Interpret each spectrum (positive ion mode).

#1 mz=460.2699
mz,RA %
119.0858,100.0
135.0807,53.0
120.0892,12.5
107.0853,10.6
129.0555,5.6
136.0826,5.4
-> Fragments with one fitting formula: 135.0807 C9H11O+, 119.0858 C9H11+, 107.0853 C8H11+. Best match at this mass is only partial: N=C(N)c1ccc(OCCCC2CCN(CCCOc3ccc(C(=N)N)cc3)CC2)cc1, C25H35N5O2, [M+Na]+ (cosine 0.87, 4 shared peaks). Elutes at 6.3 min.

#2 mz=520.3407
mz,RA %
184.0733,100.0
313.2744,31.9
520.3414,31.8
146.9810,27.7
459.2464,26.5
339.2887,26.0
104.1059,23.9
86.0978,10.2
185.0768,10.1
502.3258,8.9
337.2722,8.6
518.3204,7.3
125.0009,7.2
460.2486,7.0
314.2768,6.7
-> A weak lead: LPC 18:2, C26H50NO7P, [M+H]+. A better scan would help confirm this. (p = 0.57). Elutes at 6.9 min.
Peak assignments: 125.0009 = C2H6O4P+; 184.0733 = C5H15NO4P+; 313.2744 = C19H37O3+; 520.3414 = C26H51NO7P+ (precursor)

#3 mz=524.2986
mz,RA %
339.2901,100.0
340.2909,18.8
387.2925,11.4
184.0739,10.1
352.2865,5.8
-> A weak lead: LPS 18:1, C24H46NO9P, [M+H]+. (p = 0.64). Elutes at 6.9 min.
Peak assignments: 184.0739 = C5H15NO4P+; 339.2901 = C21H39O3+ loss of C3H8NO6P; 352.2865 = C21H38NO3+ loss of C3H9O6P

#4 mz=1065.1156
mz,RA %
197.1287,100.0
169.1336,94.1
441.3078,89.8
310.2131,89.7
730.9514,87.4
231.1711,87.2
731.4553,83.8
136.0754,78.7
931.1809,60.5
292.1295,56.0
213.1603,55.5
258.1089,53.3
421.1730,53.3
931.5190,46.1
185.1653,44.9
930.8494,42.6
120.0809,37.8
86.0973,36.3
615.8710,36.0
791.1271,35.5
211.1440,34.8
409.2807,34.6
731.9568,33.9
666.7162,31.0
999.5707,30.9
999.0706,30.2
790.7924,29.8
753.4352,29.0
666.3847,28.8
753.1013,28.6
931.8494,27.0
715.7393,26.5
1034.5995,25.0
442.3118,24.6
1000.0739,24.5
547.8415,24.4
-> Fragments with one fitting formula: 169.1336 C9H17N2O+, 120.0809 C8H10N+. Elutes at 5.3 min.

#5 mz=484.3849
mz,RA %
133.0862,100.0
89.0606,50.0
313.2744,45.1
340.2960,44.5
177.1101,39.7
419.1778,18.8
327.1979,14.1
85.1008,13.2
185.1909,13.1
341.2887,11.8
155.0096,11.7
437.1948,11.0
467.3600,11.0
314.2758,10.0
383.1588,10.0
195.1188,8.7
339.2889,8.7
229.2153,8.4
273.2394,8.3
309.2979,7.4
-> Likely formula C24H50O8 ([M+NH4]+, ion C24H54NO8+). Elutes at 7.1 min.

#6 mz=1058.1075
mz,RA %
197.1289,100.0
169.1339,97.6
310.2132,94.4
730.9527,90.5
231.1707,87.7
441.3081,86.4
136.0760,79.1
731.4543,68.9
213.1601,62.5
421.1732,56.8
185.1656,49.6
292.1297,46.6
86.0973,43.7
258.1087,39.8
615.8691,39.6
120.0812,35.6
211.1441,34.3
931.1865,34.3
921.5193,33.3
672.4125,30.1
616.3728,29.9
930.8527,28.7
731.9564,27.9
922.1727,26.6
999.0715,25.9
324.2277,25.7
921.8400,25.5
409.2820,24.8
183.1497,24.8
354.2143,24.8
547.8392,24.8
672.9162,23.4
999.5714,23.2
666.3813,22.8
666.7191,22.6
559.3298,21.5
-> Fragments with one fitting formula: 169.1339 C9H17N2O+, 136.0760 C8H10NO+, 120.0812 C8H10N+. Elutes at 5.2 min.

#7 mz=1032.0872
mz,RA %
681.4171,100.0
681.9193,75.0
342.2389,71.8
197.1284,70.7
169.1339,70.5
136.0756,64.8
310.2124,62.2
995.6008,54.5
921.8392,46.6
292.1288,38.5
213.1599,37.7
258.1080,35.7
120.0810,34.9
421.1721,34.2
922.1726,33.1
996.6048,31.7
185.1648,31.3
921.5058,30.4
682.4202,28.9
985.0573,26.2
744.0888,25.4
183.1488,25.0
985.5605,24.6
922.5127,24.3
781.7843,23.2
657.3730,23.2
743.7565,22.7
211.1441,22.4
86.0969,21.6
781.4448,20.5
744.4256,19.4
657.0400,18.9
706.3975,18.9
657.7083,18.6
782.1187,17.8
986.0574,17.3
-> Fragments with one fitting formula: 169.1339 C9H17N2O+, 136.0756 C8H10NO+, 120.0810 C8H10N+, 86.0969 C5H12N+. Elutes at 5.1 min.

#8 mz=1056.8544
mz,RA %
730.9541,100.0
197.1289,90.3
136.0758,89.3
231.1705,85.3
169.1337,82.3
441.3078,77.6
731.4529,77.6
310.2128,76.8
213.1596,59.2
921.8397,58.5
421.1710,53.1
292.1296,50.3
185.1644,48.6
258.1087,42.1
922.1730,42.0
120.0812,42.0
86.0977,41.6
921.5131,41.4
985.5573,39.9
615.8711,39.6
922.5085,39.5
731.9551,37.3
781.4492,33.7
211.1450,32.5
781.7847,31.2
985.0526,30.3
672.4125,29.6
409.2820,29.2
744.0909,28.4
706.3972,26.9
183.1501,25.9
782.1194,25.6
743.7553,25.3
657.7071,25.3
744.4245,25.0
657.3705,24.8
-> Fragments with one fitting formula: 169.1337 C9H17N2O+, 136.0758 C8H10NO+, 120.0812 C8H10N+. Elutes at 5.2 min.

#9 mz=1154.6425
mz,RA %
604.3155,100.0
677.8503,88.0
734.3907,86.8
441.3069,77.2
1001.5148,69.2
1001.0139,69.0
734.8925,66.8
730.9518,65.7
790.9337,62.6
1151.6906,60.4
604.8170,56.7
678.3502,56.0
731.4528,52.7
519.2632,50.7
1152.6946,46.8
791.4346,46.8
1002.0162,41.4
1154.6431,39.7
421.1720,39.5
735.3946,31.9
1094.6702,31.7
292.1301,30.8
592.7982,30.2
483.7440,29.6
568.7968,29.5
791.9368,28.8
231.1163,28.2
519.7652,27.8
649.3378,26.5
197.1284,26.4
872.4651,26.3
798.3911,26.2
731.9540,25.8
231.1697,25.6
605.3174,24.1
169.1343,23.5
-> Fragments with one fitting formula: 169.1343 C9H17N2O+. Elutes at 5.3 min.

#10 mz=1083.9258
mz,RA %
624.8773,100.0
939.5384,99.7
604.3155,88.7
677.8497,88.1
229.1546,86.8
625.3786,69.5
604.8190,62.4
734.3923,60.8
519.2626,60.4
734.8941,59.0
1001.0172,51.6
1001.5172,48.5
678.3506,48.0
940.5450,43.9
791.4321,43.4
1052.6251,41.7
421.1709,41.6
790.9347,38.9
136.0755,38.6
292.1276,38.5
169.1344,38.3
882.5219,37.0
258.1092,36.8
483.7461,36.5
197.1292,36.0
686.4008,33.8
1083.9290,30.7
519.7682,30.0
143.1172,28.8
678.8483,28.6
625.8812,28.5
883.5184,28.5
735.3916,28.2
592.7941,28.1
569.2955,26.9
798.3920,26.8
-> Fragments with one fitting formula: 169.1344 C9H17N2O+. Elutes at 5.1 min.

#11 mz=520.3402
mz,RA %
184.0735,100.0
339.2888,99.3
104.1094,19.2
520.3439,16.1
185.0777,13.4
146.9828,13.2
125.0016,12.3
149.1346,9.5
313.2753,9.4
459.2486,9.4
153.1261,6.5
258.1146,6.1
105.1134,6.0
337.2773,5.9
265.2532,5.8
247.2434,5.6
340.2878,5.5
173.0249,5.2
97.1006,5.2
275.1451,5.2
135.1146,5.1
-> A weak lead: LPC 18:2, C26H50NO7P, [M+H]+. Elutes at 6.9 min.

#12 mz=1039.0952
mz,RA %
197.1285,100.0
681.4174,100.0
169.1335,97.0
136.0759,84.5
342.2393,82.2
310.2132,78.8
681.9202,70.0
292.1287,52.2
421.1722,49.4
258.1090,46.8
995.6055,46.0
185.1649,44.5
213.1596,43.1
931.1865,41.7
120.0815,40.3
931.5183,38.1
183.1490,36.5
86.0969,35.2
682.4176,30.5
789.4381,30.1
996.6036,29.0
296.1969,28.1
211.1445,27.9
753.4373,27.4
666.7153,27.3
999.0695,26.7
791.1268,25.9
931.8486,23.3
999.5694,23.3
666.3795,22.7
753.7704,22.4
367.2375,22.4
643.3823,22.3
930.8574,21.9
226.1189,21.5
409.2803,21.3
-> Fragments with one fitting formula: 136.0759 C8H10NO+, 120.0815 C8H10N+, 86.0969 C5H12N+. Elutes at 5.2 min.

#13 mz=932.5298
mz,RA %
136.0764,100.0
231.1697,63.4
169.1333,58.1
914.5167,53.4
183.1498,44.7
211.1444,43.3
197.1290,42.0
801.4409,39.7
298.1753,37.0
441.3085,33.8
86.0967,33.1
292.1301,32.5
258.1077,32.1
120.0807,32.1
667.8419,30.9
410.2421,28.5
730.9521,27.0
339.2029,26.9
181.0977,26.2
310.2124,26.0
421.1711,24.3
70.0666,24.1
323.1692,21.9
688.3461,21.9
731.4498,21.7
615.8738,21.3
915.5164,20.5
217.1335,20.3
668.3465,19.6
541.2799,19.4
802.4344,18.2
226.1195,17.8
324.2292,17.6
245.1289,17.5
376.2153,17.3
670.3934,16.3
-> Fragments with one fitting formula: 136.0764 C8H10NO+, 120.0807 C8H10N+, 86.0967 C5H12N+. Elutes at 5.5 min.

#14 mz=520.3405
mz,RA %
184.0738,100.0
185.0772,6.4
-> Likely the lipid LPC 18:2 (C26H50NO7P, [M+H]+). (p = 0.84). Elutes at 6.7 min.
Peak assignments: 184.0738 = C5H15NO4P+

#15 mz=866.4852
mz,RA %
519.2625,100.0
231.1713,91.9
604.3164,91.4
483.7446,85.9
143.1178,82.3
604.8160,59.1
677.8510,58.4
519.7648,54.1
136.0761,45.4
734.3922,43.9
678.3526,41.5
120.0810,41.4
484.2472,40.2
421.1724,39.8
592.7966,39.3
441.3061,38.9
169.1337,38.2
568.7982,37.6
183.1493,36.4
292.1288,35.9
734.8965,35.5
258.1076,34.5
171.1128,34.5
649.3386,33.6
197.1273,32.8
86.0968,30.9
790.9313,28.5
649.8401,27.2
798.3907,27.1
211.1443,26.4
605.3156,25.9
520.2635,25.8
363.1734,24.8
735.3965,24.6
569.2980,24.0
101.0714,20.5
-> Fragments with one fitting formula: 169.1337 C9H17N2O+, 143.1178 C7H15N2O+, 136.0761 C8H10NO+, 120.0810 C8H10N+, 101.0714 C4H9N2O+, 86.0968 C5H12N+. Elutes at 5.3 min.

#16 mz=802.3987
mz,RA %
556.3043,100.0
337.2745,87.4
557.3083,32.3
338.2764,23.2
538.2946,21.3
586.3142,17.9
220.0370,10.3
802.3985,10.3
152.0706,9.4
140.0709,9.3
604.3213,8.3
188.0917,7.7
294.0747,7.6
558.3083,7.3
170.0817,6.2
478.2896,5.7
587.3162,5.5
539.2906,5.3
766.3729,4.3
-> Fragments with one fitting formula: 170.0817 C8H12NO3+, 152.0706 C8H10NO2+, 140.0709 C7H10NO2+. Elutes at 6.5 min.

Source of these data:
Source given for the study: food metagenome
Instrument: maXis
Preparation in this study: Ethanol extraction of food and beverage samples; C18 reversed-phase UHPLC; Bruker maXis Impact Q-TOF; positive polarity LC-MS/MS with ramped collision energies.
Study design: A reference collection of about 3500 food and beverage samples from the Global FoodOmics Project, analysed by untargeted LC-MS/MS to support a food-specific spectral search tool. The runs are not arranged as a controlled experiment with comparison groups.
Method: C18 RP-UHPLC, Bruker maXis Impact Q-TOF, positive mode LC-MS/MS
Material: food and beverage
Extract: ethanol
Dataset: Global Foodomics dataset 3500
Keywords: food
Accession: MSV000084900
